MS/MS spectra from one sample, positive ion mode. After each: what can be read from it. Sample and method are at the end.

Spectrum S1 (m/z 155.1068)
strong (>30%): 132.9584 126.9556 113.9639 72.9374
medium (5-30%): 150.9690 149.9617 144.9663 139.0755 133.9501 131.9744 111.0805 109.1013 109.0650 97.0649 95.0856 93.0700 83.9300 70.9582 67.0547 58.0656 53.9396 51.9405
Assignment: Ion C9H15O2+, likely [M+H]+ of C9H14O2; structure open. Much of the strong signal is not assigned to this ion. Retention 10.0 min.

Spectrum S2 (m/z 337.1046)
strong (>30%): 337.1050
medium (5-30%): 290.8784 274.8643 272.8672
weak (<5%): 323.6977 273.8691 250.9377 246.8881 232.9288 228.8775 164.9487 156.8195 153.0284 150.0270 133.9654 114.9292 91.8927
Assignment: Composition C18H18NaO5+; not identified further. This ion alone may not settle the call. Retention 8.4 min.

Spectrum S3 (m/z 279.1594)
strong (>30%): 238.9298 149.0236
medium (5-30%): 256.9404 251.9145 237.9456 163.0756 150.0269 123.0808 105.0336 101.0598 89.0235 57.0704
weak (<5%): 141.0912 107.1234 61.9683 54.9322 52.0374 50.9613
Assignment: Ion C16H23O4+, likely [M+H]+ of C16H22O4; structure open. Class: Benzene and substituted derivatives. Retention 9.8 min.
Possible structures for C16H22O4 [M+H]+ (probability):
- Dibutyl phthalate, CCCCOC(=O)c1ccccc1C(=O)OCCCC (0.30)
- Diisobutyl phthalate, CC(C)COC(=O)c1ccccc1C(=O)OCC(C)C (0.05)
- something else (0.65)
Annotated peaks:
- 57.0704: C4H9+
- 89.0235: C3H5O3+ loss of C13H18O
- 101.0598: C5H9O2+ loss of C11H14O2
- 105.0336: C7H5O+ loss of C9H18O3
- 123.0808: C8H11O+ loss of C8H12O3
- 149.0236: C8H5O3+ loss of C8H18O
- 163.0756: C10H11O2+ loss of C6H12O2

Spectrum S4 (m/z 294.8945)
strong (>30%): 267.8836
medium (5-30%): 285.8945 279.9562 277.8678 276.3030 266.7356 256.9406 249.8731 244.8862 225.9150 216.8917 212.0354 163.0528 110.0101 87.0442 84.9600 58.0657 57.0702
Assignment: Reads as inorganic or metal-containing ion. Retention 9.0 min.

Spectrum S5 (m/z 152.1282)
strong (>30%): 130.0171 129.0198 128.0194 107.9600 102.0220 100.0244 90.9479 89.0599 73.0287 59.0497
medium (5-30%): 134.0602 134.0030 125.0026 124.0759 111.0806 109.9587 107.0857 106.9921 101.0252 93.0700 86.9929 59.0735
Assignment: Ion C6H18NO3+, likely [M+NH4]+ of C6H14O3; structure open. Much of the strong signal is not assigned to this ion. Retention 9.0 min.

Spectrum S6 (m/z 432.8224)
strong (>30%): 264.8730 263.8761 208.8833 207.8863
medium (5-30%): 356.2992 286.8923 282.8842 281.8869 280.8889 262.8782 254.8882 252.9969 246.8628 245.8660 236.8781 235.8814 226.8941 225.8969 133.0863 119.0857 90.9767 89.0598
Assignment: Reads as inorganic or metal-containing ion. Retention 8.3 min.

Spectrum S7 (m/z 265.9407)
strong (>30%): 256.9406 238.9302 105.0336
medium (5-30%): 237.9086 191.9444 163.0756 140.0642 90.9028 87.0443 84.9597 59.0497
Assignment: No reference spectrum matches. No confident formula. Losses from the precursor: HCN to 238.9302, C2H4 to 237.9086. By mass alone: 59.0497 C3H7O+. Retention 8.9 min.

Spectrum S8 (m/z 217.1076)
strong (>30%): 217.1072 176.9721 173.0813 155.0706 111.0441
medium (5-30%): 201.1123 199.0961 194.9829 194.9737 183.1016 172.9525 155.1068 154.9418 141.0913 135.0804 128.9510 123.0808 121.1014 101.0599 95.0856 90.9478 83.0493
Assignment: Tentative composition C10H17O5+. The call may need more than this one scan. Retention 9.3 min.
Annotated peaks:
- 83.0493: C5H7O+ loss of C5H10O4
- 95.0856: C7H11+ loss of C3H6O5
- 101.0599: C5H9O2+ loss of C5H8O3
- 111.0441: C6H7O2+ loss of C4H10O3
- 121.1014: C9H13+ loss of CH4O5
- 123.0808: C8H11O+ loss of C2H6O4
- 135.0804: C9H11O+ loss of CH6O4
- 141.0913: C8H13O2+ loss of C2H4O3
- 155.0706: C8H11O3+ loss of C2H6O2
- 155.1068: C9H15O2+ loss of CH2O3
- 173.0813: C8H13O4+ loss of C2H4O
- 199.0961: C10H15O4+ loss of H2O
- 217.1072: precursor

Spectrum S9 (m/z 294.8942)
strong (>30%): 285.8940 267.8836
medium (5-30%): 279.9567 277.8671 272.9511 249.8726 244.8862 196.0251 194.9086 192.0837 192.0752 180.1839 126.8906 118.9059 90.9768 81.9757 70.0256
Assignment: Reads as inorganic or metal-containing ion. Retention 9.9 min.

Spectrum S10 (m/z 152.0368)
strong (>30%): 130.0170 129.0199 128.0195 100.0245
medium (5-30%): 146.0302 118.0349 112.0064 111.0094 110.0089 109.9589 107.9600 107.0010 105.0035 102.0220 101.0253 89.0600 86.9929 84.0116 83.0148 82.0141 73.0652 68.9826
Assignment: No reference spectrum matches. No confident formula. By mass alone: 89.0600 C4H9O2+, 73.0652 C4H9O+. Retention 8.5 min.

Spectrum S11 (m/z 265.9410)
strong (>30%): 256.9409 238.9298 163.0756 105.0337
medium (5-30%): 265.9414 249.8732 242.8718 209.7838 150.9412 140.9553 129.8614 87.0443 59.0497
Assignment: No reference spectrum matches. No confident formula. Losses from the precursor: HCN to 238.9298. By mass alone: 59.0497 C3H7O+. Retention 9.8 min.

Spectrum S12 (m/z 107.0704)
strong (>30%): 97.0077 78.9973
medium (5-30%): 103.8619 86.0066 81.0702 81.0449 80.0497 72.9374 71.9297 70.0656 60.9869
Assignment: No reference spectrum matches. No confident formula. By mass alone: 70.0656 C4H8N+. Retention 9.7 min.

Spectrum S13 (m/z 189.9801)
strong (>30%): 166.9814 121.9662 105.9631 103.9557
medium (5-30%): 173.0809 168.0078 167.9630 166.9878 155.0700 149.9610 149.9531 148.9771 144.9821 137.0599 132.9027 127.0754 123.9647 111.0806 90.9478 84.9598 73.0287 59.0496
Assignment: Reads as inorganic or metal-containing ion. Retention 9.2 min.

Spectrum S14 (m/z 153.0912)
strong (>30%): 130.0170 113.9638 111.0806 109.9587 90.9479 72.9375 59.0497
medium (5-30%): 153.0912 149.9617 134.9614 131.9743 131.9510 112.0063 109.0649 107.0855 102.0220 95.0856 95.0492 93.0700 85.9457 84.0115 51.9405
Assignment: Ion C9H13O2+, likely [M+H]+ of C9H12O2; structure open. Much of the strong signal is not assigned to this ion. Retention 8.8 min.

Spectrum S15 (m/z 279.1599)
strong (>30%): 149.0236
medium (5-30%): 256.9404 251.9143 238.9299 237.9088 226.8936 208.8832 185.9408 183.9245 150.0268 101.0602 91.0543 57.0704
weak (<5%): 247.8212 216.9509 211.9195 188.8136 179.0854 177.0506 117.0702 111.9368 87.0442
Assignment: Ion C16H23O4+, likely [M+H]+ of C16H22O4; structure open. Retention 8.8 min.
Possible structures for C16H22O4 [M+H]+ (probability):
- Dibutyl phthalate, CCCCOC(=O)c1ccccc1C(=O)OCCCC (0.10)
- Octyl hydrogen phthalate, CCCCCCCCOC(=O)c1ccccc1C(=O)O (0.08)
- Diisobutyl phthalate, CC(C)COC(=O)c1ccccc1C(=O)OCC(C)C (0.07)
- something else (0.75)
Annotated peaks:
- 57.0704: C4H9+
- 87.0442: C4H7O2+ loss of C12H16O2
- 91.0543: C7H7+ loss of C9H16O4
- 101.0602: C5H9O2+ loss of C11H14O2
- 117.0702: C9H9+ loss of C7H14O4
- 149.0236: C8H5O3+ loss of C8H18O
- 179.0854: C14H11+ loss of C2H12O4

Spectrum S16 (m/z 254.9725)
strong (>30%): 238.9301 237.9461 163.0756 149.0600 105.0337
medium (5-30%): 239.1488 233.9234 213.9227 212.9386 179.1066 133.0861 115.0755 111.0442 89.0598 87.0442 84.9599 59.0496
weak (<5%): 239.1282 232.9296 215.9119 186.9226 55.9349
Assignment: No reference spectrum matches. No confident formula. Losses from the precursor: NH3 to 237.9461. Retention 9.0 min.

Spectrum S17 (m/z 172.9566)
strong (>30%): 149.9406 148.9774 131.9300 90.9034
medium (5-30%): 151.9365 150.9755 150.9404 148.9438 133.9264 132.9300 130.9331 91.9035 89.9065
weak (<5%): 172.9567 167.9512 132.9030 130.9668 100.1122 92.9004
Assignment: Reads as inorganic or metal-containing ion. Retention 8.2 min.

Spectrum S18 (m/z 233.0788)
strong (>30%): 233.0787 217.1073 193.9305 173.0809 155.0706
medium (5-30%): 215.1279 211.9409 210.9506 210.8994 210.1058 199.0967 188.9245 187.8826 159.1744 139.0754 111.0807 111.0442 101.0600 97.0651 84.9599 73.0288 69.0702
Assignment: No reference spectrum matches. No confident formula. By mass alone: 155.0706 C8H11O3+, 111.0807 C7H11O+, 111.0442 C6H7O2+, 101.0600 C5H9O2+, 97.0651 C6H9O+, 73.0288 C3H5O2+, 69.0702 C5H9+. Retention 9.5 min.

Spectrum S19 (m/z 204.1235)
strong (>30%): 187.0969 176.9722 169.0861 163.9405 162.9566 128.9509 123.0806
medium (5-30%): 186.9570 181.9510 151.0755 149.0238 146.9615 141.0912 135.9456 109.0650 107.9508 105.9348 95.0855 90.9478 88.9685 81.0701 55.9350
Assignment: Ion C9H18NO4+, likely [M+NH4]+ of C9H14O4; structure open. Much of the strong signal is not assigned to this ion. Retention 9.1 min.

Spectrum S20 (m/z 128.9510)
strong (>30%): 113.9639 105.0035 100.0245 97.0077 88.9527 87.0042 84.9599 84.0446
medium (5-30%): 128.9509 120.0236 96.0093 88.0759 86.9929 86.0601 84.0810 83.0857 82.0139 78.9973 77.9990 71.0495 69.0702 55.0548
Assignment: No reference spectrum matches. No confident formula. Losses from the precursor: CO2 to 84.9599. Retention 9.9 min.

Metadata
MS platform: Q Exactive
Run type: pooled QC
Method: C18 positive mode DDA Q Exactive
Study: Maternal Infant Mouse Antibiotics
Accession: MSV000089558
